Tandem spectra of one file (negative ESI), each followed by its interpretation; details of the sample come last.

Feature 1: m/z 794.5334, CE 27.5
91.9751[147]  128.0958[34]  140.0128[39]  279.2334[999]  279.2657[32]  283.2648[403][C18H35O2-]  331.2270[62]  331.2645[805]  446.3071[39]  464.3150[86]
ID: Probably PE O-36:3, C41H78NO7P, as [M-H+HCOONa]-. Another ion of the same compound would help confirm this. Confidence 0.78. The spectrum may be mixed. tR 12.9 min.

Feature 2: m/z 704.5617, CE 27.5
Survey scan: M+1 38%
77.8941[77]  91.9728[123]  91.9784[186]  163.8881[87]  255.2330[999][C16H31O2-]
ID: Probably PE O-34:0, C39H80NO7P, as [M-H]-. A better scan would help confirm this. Confidence 0.75. tR 14.8 min.

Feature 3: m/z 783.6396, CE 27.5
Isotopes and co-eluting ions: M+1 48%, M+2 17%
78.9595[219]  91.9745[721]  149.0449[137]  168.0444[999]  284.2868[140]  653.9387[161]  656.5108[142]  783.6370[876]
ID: Tentative composition C45H88N2O6P-. Another ion of the same compound would help confirm this. tR 14.7 min.

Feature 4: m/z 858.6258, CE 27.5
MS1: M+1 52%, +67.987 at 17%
78.9594[41][O3P-]  91.9722[170]  91.9789[134]  168.0445[187][C4H11NO4P-]  279.2331[999][C18H31O2-]  283.2639[55][C18H35O2-]  307.2643[168][C20H35O2-]  311.2962[302][C20H39O2-]  536.3783[47]  798.6589[245]
ID: Ion C47H89NO10P-, likely [M+HCOO]- of C46H88NO8P; structure open. Likely class: Glycerophospholipids. A better scan would help confirm this. Confidence 0.90. tR 14.0 min.

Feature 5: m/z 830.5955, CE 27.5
78.9593[149][O3P-]  91.9752[82]  158.0612[26]  168.0441[410][C4H11NO4P-]  279.2332[635][C18H31O2-]  283.2641[198][C18H35O2-]  508.3439[32]  769.6237[30]  770.6281[999]  770.7717[42]
ID: The ion is C45H85NO10P-. Likely class: Glycerophospholipids. Confidence 0.98. The spectrum may be mixed. tR 12.7 min.

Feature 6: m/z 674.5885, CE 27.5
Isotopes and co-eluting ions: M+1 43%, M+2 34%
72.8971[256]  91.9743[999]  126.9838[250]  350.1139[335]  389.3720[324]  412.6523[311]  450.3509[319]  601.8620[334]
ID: Reads as inorganic or metal-containing ion. Confidence 0.65. tR 16.0 min.

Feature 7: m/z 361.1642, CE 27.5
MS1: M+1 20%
71.0139[95][C3H3O2-]  86.8625[53]  91.9778[70]  170.1358[53]  183.2258[63]  220.1483[76]  221.1549[622][C14H21O2-]  236.1057[999][C13H16O4-•]  283.2666[59]  293.1753[306]
ID: Tentative composition C18H26NaO6-. Another ion of the same compound would help confirm this. Confidence 0.71. tR 14.5 min.

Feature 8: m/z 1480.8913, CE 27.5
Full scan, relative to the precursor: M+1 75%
232.7608[541]  306.0833[999][C11H16NO9-]  392.2976[554][C27H38NO-]  891.7448[614]  970.3558[521][C39H60N3O25-]  1171.2046[564]
ID: Ion C73H130N3O27-, likely [M-H]- of C73H131N3O27; structure open. A better scan would help confirm this. Confidence 0.78. tR 12.8 min.
Possible structures for C73H131N3O27 [M-H]- (probability): CCCCCCCCC=CCCCCCCCCCCCCCC(=O)NC(COC1OC(CO)C(OC2OC(CO)C(OC3OC(CO)C(O)C(O)C3NC(C)=O)C(OC3(C(=O)O)CC(O)C(NC(=O)CO)C(C(O)C(O)CO)O3)C2O)C(O)C1O)C(O)C=CCCCCCCCCCCCCC 0.34; none of these 0.66

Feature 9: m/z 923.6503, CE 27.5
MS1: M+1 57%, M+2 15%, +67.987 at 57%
91.9714[114]  91.9776[219]  112.9872[999][C2H2NaO4-]  121.8957[64]  287.9041[55]  443.8680[69]  608.3423[71]  618.6245[76][C41H80NO2-]  795.6321[153]
ID: Tentative composition C49H93N2NaO10P-. Another ion of the same compound would help confirm this. Confidence 0.52. tR 13.4 min.

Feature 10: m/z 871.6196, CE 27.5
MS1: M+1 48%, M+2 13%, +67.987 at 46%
91.9758[588]  93.0642[78]  112.9872[999][C2H2NaO4-]  162.1521[76]  743.6072[81]
ID: Tentative composition C45H89N2NaO10P-. Another ion of the same compound would help confirm this. Confidence 0.76. tR 12.8 min.

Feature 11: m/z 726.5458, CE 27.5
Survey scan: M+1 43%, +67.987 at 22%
91.9739[428]  166.7176[127]  245.6919[125]  279.2332[999][C18H31O2-]  712.0907[148]
ID: Probably PE O-36:3, C41H78NO7P, as [M-H]-. Confidence 0.81. tR 13.2 min.

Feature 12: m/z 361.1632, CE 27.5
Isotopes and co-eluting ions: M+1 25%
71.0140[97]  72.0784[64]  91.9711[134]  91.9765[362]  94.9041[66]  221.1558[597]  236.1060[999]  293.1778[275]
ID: Low-mass fragments fit 71.0140 C3H3O2-. Formula candidates: C20H25O6- (score 0.49, explains 79%). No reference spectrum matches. tR 13.1 min.

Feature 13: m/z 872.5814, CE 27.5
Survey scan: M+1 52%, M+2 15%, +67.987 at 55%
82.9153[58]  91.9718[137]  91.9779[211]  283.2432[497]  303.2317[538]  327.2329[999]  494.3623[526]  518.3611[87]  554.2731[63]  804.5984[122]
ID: Probably PE O-42:6, C47H84NO7P, as [M-H+HCOONa]-. Another ion of the same compound would help confirm this. Confidence 0.76. tR 14.6 min.

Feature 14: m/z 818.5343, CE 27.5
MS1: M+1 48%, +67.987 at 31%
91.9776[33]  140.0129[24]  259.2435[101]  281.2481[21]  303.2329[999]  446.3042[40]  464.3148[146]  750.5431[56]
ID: Probably PE O-38:5, C43H78NO7P, as [M-H+HCOONa]-. Another ion of the same compound would help confirm this. Confidence 0.76. tR 12.4 min.

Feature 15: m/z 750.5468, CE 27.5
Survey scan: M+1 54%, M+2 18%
74.9221[42]  91.9762[200]  259.2440[119][C19H31-]  259.9881[47]  261.1091[50]  273.0556[54]  303.2328[999][C20H31O2-]  446.3007[83]  464.3166[104][C23H47NO6P-]
ID: Ion C43H77NO7P-, likely [M-H]- of C43H78NO7P; structure open. Confidence 0.82. tR 15.5 min.

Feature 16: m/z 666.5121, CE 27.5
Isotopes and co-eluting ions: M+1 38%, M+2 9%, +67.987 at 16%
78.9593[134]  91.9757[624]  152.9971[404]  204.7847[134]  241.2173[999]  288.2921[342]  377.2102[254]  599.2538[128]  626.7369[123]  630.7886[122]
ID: Formula candidates: C35H73NO8P- (score 0.32, explains 58%). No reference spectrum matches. tR 13.4 min.

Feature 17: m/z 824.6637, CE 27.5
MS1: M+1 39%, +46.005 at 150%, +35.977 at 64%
59.0137[632][C2H3O2-]  88.9288[250]  89.0249[531][C3H5O3-]  89.1230[253]  91.9754[999]  98.9126[278]  101.0255[377][C4H5O3-]  155.1458[289][C10H19O-]  504.6668[265]  644.5962[459]
ID: Probably HexCer 42:2;O3, C48H91NO9, as [M-H]-. A better scan would help confirm this. Confidence 0.83. tR 14.9 min.

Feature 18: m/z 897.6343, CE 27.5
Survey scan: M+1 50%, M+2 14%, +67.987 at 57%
72.9728[37]  91.9732[143]  91.9793[89]  112.9870[999][C2H2NaO4-]  769.6298[119]
ID: Tentative composition C47H91N2NaO10P-. Another ion of the same compound would help confirm this. Confidence 0.75. tR 13.3 min.

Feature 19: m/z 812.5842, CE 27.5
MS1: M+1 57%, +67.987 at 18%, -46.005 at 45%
87.0246[60]  91.9721[110]  91.9780[177]  95.9098[61]  279.2334[999][C18H31O2-]  343.0001[68]
ID: Tentative composition C45H83NO9P-. A better scan would help confirm this. Confidence 0.70. tR 14.3 min.

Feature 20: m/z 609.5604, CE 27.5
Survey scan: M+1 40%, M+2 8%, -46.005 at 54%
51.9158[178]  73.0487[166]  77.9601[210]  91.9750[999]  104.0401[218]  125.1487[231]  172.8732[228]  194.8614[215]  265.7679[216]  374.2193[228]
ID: Reads as inorganic or metal-containing ion. Confidence 0.65. tR 13.8 min.

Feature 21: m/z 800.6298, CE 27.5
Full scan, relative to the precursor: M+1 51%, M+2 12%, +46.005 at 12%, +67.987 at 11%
59.0135[647][C2H3O2-]  71.0140[467][C3H3O2-]  89.0251[999][C3H5O3-]  91.9776[958]  101.0255[532][C4H5O3-]  101.9502[254]  113.0257[517][C5H5O3-]  119.0364[442][C4H7O4-]  574.5586[351][C38H72NO2-]  592.5675[789][C38H74NO3-]
ID: Tentative composition C45H86NO10-. Confidence 0.62. tR 13.5 min.

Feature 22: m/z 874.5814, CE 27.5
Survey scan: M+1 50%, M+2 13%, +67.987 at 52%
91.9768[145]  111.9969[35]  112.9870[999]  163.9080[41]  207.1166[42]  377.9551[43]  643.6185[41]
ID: Tentative composition C46H85NO12P-. tR 12.8 min.

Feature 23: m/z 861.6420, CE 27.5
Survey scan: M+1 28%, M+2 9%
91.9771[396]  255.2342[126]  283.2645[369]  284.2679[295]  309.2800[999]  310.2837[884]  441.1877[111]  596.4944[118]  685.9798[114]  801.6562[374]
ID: Tentative composition C47H91NO10P-. The selected precursor is its M+1 isotope peak. tR 15.1 min.

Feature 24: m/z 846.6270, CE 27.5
91.9737[232]  217.7599[60]  255.3100[68]  281.2479[565][C18H33O2-]  283.2655[88][C18H35O2-]  295.2644[262][C19H35O2-]  297.2801[155][C19H37O2-]  331.2646[999][C22H35O2-]  367.8185[88]  485.0947[73]
ID: Ion C46H89NO10P-, likely [M+HCOO]- of C45H88NO8P; structure open. Likely class: Glycerophospholipids. A better scan would help confirm this. Confidence 0.77. The spectrum may be mixed. tR 14.1 min.

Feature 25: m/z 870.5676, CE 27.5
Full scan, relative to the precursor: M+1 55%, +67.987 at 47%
91.9751[647]  283.2440[392][C21H31-]  327.2330[999]  429.2881[193]  492.3458[206]  556.6190[141]  598.9457[147]  675.8639[141]  802.5817[167]  810.6558[331]
ID: Probably PE O-42:7, C47H82NO7P, as [M-H+HCOONa]-. Another ion of the same compound would help confirm this. Confidence 0.77. tR 14.2 min.

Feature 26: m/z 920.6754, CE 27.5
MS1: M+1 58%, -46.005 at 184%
79.0006[122]  91.9744[664]  303.2336[999][C20H31O2-]  343.6511[137]  353.8795[137]  445.0456[169]  748.9188[156]  749.0584[162]  878.6473[152][C51H91O9P-•]
ID: Tentative composition C53H95NO9P-. Confidence 0.64. tR 14.9 min.

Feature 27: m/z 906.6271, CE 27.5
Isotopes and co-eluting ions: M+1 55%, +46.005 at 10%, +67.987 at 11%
79.8735[175]  91.9768[863]  253.7691[203]  283.2428[452][C21H31-]  302.1240[196]  311.2960[893][C20H39O2-]  327.2327[999]  598.4850[236]  696.6121[211]
ID: A weak lead: PC 42:6, C50H88NO8P, [M+HCOO]-. Confidence 0.57. tR 12.7 min.

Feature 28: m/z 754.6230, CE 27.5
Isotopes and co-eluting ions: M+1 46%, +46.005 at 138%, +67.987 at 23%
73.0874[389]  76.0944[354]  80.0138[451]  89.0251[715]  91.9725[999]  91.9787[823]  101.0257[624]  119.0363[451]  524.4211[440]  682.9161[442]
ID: Tentative composition C44H84NO8-. Some main peaks are unassigned, so the spectrum may be mixed. tR 13.5 min.

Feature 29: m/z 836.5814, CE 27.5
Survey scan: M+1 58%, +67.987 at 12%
91.9730[241]  91.9792[152]  281.2484[94][C18H33O2-]  282.2516[185]  283.2571[118]  331.2647[999][C22H35O2-]  404.9907[71]  551.3751[84][C28H56O8P-]  715.9420[76]  800.1223[91]
ID: Tentative composition C47H83NO9P-. Another ion of the same compound would help confirm this. Confidence 0.71. tR 13.0 min.

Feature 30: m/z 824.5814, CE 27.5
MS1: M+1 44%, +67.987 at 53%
62.9469[22]  79.9971[26]  91.9718[47]  91.9779[77]  279.2331[999]  365.1274[30]  494.3641[68][C25H53NO6P-]  508.7294[26]  546.2061[26]  756.5892[70]
ID: Probably PE O-38:2, C43H84NO7P, as [M-H+HCOONa]-. Another ion of the same compound would help confirm this. Confidence 0.82. tR 15.5 min.

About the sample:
Sample origin: Mus musculus
Acquired on: Thermo Q Exactive Orbitrap
Medium: control diet
Treatment: dimethyl fumarate
Material: blood plasma
This injection: diet: ctrl; sample source: Plasma; chromatography: Reversed phase; Thermo Acclaim C30 (150 x 2.1mm,3um)
Dataset: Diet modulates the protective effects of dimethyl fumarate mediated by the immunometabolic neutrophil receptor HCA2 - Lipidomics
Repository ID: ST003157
